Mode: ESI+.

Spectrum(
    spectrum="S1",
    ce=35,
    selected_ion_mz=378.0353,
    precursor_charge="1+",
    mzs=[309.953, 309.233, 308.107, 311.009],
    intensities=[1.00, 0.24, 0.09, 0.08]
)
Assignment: Likely inorganic or metal-containing ion. A better scan would help confirm this. Retention 48.1 min.

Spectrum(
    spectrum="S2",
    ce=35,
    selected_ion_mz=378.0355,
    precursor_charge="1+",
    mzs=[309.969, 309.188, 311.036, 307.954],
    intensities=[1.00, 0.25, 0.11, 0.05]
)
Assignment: Likely inorganic or metal-containing ion. A better scan would help confirm this. Retention 48.2 min.

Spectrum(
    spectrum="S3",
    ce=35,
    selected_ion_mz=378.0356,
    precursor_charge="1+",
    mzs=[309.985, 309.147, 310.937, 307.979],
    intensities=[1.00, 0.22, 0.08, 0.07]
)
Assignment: Likely inorganic or metal-containing ion. A better scan would help confirm this. Retention 48.3 min.

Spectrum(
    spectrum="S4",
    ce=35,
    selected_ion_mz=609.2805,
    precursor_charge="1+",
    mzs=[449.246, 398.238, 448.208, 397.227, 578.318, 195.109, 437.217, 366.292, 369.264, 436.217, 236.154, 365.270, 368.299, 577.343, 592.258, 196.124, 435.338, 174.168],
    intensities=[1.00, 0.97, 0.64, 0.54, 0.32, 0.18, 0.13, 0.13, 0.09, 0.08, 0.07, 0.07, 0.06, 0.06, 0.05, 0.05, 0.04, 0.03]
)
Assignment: Tentatively Reserpine, COC(=O)C1C2CC3c4[nH]c5cc(OC)ccc5c4CCN3CC2CC(OC(=O)c2cc(OC)c(OC)c(OC)c2)C1OC (C33H40N2O9, [M+H]+). A better scan would help confirm this. Retention 48.1 min.
Structure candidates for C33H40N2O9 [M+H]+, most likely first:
- 0.53 Reserpine, COC(=O)C1C2CC3c4[nH]c5cc(OC)ccc5c4CCN3CC2CC(OC(=O)c2cc(OC)c(OC)c(OC)c2)C1OC
- 0.15 Methoserpidine, COC(=O)C1C2CC3c4[nH]c5ccc(OC)cc5c4CCN3CC2CC(OC(=O)c2cc(OC)c(OC)c(OC)c2)C1OC
- 0.32 other

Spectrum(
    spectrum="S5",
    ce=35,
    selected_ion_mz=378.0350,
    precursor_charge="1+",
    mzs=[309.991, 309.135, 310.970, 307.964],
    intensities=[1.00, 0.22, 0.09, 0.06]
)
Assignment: Likely inorganic or metal-containing ion. A better scan would help confirm this. Retention 48.1 min.

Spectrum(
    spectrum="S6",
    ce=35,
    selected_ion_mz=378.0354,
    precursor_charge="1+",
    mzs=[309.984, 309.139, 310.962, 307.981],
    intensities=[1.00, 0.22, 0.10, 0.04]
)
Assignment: Likely inorganic or metal-containing ion. Retention 48.2 min.

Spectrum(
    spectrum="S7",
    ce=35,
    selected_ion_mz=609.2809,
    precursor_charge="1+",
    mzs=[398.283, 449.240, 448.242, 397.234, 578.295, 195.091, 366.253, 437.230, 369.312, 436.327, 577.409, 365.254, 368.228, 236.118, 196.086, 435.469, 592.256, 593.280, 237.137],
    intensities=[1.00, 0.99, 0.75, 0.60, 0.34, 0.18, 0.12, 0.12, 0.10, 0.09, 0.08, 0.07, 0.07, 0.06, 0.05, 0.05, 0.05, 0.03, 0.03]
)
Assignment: Tentatively Reserpine, COC(=O)C1C2CC3c4[nH]c5cc(OC)ccc5c4CCN3CC2CC(OC(=O)c2cc(OC)c(OC)c(OC)c2)C1OC (C33H40N2O9, [M+H]+). A better scan would help confirm this. Retention 48.1 min.
Structure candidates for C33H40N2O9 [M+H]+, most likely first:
- 0.52 Reserpine, COC(=O)C1C2CC3c4[nH]c5cc(OC)ccc5c4CCN3CC2CC(OC(=O)c2cc(OC)c(OC)c(OC)c2)C1OC
- 0.14 Methoserpidine, COC(=O)C1C2CC3c4[nH]c5ccc(OC)cc5c4CCN3CC2CC(OC(=O)c2cc(OC)c(OC)c(OC)c2)C1OC
- 0.34 other

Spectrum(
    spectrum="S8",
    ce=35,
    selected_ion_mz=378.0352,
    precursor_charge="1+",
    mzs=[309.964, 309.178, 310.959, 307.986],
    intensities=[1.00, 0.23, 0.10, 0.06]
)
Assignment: Likely inorganic or metal-containing ion. Retention 48.2 min.

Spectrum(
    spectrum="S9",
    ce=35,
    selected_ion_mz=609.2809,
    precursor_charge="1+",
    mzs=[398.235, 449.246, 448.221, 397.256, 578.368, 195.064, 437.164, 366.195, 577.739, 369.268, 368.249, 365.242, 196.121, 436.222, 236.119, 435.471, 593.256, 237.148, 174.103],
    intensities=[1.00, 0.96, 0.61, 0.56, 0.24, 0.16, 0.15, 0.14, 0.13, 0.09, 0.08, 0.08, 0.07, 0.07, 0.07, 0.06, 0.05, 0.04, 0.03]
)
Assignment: Tentatively Reserpine, COC(=O)C1C2CC3c4[nH]c5cc(OC)ccc5c4CCN3CC2CC(OC(=O)c2cc(OC)c(OC)c(OC)c2)C1OC (C33H40N2O9, [M+H]+). A better scan would help confirm this. Retention 48.2 min.
Structure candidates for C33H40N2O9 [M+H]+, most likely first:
- 0.58 Reserpine, COC(=O)C1C2CC3c4[nH]c5cc(OC)ccc5c4CCN3CC2CC(OC(=O)c2cc(OC)c(OC)c(OC)c2)C1OC
- 0.11 Methoserpidine, COC(=O)C1C2CC3c4[nH]c5ccc(OC)cc5c4CCN3CC2CC(OC(=O)c2cc(OC)c(OC)c(OC)c2)C1OC
- 0.31 other

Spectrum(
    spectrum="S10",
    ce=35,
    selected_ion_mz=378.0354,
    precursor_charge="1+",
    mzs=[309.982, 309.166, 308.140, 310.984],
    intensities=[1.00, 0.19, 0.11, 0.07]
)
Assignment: Likely inorganic or metal-containing ion. Retention 48.3 min.

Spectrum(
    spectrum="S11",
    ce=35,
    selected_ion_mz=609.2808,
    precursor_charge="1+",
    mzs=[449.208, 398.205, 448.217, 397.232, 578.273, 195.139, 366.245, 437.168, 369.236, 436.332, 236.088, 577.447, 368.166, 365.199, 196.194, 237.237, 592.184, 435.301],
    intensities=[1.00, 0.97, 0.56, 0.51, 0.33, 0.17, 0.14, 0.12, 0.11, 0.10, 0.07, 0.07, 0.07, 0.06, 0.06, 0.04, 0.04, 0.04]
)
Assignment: Tentatively Reserpine, COC(=O)C1C2CC3c4[nH]c5cc(OC)ccc5c4CCN3CC2CC(OC(=O)c2cc(OC)c(OC)c(OC)c2)C1OC (C33H40N2O9, [M+H]+). A better scan would help confirm this. Retention 48.1 min.
Structure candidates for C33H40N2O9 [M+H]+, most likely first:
- 0.58 Reserpine, COC(=O)C1C2CC3c4[nH]c5cc(OC)ccc5c4CCN3CC2CC(OC(=O)c2cc(OC)c(OC)c(OC)c2)C1OC
- 0.11 Methoserpidine, COC(=O)C1C2CC3c4[nH]c5ccc(OC)cc5c4CCN3CC2CC(OC(=O)c2cc(OC)c(OC)c(OC)c2)C1OC
- 0.31 other

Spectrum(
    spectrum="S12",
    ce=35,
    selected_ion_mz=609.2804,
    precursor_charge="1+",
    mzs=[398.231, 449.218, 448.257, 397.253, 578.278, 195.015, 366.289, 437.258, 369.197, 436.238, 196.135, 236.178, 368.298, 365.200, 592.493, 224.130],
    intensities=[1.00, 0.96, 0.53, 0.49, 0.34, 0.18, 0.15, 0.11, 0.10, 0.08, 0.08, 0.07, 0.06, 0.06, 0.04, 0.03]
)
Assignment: Tentatively Reserpine, COC(=O)C1C2CC3c4[nH]c5cc(OC)ccc5c4CCN3CC2CC(OC(=O)c2cc(OC)c(OC)c(OC)c2)C1OC (C33H40N2O9, [M+H]+). A better scan would help confirm this. Retention 48.1 min.
Structure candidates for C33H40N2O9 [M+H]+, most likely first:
- 0.58 Reserpine, COC(=O)C1C2CC3c4[nH]c5cc(OC)ccc5c4CCN3CC2CC(OC(=O)c2cc(OC)c(OC)c(OC)c2)C1OC
- 0.11 Methoserpidine, COC(=O)C1C2CC3c4[nH]c5ccc(OC)cc5c4CCN3CC2CC(OC(=O)c2cc(OC)c(OC)c(OC)c2)C1OC
- 0.31 other

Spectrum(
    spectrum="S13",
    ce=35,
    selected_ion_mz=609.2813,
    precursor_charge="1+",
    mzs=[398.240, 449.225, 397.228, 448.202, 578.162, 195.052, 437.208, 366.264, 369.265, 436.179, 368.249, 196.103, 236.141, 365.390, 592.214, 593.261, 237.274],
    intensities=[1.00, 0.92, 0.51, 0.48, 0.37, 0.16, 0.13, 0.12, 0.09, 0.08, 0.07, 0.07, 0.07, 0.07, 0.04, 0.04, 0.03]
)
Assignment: Best ion formula, uncertain: C33H41N2O9+. A better scan would help confirm this. Retention 48.3 min.

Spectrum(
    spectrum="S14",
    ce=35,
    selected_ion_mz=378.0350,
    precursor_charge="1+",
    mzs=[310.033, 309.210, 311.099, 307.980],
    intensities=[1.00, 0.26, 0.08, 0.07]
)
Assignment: Likely inorganic or metal-containing ion. A better scan would help confirm this. Retention 48.0 min.

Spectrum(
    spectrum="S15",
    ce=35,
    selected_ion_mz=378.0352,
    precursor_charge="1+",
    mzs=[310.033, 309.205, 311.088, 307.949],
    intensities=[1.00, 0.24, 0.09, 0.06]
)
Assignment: Likely inorganic or metal-containing ion. A better scan would help confirm this. Retention 48.1 min.

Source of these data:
Listed for the study as a whole: Jatropha curcas, blank sample
MS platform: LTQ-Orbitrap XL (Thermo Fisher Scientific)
This injection: organism: Jatropha curcas; isolate: KDRI2022_SE15_JC0003; dev stage: stage 3; tissue: fruit
Dataset: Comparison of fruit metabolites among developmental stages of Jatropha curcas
